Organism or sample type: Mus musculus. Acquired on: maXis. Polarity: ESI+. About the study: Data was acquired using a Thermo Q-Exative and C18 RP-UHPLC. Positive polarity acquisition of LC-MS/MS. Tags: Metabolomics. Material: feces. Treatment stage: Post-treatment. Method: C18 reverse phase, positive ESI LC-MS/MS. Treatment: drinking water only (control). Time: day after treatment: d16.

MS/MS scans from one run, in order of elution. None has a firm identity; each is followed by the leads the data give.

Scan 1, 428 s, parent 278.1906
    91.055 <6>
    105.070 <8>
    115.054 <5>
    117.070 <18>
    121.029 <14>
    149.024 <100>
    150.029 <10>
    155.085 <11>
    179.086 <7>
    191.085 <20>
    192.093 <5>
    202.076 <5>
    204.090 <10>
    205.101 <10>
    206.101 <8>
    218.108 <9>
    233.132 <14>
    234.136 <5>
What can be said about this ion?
Ion formula C20H24N+; adduct and structure open. Much of the strong signal is not assigned to this ion.

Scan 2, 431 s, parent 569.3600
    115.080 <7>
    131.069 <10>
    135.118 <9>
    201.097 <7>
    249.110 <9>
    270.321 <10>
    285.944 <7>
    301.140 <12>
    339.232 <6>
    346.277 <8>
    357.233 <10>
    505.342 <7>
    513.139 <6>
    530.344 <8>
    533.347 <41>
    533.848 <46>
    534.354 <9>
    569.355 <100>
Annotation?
Mass differences fit CH2O2 + H2O to 505.342. By mass alone: 135.118 C10H15+. No formula scored well. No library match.

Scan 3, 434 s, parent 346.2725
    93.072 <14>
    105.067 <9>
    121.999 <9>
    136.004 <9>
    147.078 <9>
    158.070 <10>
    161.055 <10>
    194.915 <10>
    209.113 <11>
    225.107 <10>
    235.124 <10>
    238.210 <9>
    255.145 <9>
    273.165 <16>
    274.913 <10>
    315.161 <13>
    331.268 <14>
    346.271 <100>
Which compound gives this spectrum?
Best ion formula, uncertain: C20H37NNaO2+. A better scan would help confirm this.

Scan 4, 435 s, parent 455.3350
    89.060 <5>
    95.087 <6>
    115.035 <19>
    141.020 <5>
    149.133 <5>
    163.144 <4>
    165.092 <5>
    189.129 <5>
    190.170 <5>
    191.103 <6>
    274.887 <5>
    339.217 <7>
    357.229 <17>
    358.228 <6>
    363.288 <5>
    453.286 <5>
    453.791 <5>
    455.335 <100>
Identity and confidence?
Best ion formula, uncertain: C24H48NaO6+. A better scan would help confirm this.

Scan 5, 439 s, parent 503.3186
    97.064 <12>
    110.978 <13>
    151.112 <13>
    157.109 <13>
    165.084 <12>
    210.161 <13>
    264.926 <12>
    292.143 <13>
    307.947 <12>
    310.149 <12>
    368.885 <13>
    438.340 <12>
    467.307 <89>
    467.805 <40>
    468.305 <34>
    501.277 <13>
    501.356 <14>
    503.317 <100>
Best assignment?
No formula scored well. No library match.

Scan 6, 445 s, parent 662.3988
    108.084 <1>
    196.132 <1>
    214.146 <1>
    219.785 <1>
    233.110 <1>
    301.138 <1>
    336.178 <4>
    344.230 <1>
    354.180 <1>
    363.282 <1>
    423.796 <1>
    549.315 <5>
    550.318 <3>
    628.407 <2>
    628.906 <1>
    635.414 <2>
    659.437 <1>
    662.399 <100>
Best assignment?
[M+Na]+ of C33H57N3O9; probably Enniatin B, CC(C)C1OC(=O)C(C(C)C)N(C)C(=O)C(C(C)C)OC(=O)C(C(C)C)N(C)C(=O)C(C(C)C)OC(=O)C(C(C)C)N(C)C1=O or a near isomer. Class: Peptidomimetics.
Fragment ions: m/z 233.110 C7H18N2NaO5+ | m/z 344.230 C18H31N3NaO2+ | m/z 662.399 C33H57N3NaO9+ (precursor)
Chance of each structure for C33H57N3O9 [M+Na]+: Enniatin B, CC(C)C1OC(=O)C(C(C)C)N(C)C(=O)C(C(C)C)OC(=O)C(C(C)C)N(C)C(=O)C(C(C)C)OC(=O)C(C(C)C)N(C)C1=O (0.36) | Cordycecin A, CC(C)CC1NC(=O)C(C(C)C)OC(=O)C(CC(C)C)NC(=O)C(C(C)C)OC(=O)C(CC(C)C)NC(=O)C(C(C)C)OC1=O (0.11) | CCC(C)C1OC(=O)C(C(C)C)N(C)C(=O)C(C(C)C)OC(=O)C(C(C)C)N(C)C(=O)C(C(C)C)OC(=O)C(C(C)C)NC1=O (0.07) | CCC1C(=O)OC(C(C)C)C(=O)N(C)C(C(C)C)C(=O)OC(C(C)C)C(=O)N(C)C(CC(C)C)C(=O)OC(C(C)C)C(=O)N1C (in silico) (0.04) | CCC(C)C1C(=O)OC(C(C)C)C(=O)N(C)C(CC)C(=O)OC(C(C)C)C(=O)N(C)C(C(C)C)C(=O)OC(C(C)C)C(=O)N1C (in silico) (0.03) | none of these (0.39)

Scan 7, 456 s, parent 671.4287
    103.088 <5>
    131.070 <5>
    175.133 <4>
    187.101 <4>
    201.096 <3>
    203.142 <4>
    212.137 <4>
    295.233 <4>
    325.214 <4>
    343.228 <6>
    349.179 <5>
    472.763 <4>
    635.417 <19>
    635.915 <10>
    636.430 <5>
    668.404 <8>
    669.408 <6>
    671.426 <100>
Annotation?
By mass alone: 103.088 C4H11N2O+. No formula scored well. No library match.

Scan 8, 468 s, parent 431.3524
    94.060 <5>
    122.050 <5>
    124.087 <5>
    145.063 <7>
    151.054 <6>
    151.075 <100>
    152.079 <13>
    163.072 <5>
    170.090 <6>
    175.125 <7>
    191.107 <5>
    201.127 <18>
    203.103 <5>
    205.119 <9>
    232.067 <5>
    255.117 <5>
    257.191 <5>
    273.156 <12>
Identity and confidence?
Best ion formula, uncertain: C28H47O3+.
Fragment ions: m/z 145.063 C10H9O+ | m/z 151.054 C12H7+ | m/z 151.075 C9H11O2+ | m/z 191.107 C12H15O2+ | m/z 201.127 C14H17O+ | m/z 257.191 C18H25O+

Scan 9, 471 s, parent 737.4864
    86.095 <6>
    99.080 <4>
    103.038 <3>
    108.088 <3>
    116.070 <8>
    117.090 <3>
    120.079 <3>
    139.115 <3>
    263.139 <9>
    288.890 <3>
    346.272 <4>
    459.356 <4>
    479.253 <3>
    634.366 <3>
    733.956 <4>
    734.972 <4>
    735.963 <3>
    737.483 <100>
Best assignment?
By mass alone: 116.070 C5H10NO2+, 103.038 C4H7O3+. No formula scored well. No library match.

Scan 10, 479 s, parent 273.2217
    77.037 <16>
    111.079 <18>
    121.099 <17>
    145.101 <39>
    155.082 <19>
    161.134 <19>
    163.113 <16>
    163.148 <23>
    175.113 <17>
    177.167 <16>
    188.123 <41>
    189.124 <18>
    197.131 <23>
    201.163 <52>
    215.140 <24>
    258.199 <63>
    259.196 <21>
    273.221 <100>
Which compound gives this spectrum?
Ion formula C19H29O+; adduct and structure open.

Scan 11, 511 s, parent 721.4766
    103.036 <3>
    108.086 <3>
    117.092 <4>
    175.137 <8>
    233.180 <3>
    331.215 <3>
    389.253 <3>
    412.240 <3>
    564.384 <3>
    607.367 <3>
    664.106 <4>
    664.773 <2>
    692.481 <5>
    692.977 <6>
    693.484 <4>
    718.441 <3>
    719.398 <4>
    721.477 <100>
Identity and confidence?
Mass differences fit CO to 693.484. By mass alone: 117.092 C6H13O2+. No formula scored well. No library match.

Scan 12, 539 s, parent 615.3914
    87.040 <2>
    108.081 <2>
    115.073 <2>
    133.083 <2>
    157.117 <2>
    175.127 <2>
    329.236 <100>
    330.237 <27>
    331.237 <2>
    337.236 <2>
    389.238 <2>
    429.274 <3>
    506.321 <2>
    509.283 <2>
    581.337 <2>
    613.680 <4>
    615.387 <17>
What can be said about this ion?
No formula scored well. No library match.

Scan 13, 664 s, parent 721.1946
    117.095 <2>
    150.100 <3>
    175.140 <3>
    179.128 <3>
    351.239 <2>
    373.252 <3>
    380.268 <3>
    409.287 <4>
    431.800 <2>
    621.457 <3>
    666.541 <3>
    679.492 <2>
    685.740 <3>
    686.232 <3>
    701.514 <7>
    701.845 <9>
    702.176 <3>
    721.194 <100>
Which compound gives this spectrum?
Best ion formula, uncertain: C31H38NaO18+.

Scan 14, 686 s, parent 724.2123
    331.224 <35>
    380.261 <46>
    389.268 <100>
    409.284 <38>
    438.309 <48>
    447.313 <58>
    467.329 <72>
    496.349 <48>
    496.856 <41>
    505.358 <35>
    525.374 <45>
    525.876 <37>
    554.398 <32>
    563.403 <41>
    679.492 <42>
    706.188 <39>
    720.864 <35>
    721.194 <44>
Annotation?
No formula scored well. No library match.

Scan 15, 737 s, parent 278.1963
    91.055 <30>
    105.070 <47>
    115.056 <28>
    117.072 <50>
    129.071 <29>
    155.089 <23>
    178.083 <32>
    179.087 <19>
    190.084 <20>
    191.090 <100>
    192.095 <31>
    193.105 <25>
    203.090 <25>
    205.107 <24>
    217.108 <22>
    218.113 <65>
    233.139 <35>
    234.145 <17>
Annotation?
Mass differences fit C2H7N to 233.139. By mass alone: 105.070 C8H9+, 91.055 C7H7+. Possible markers: 91.055 (benzyl or tropylium). No formula scored well. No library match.
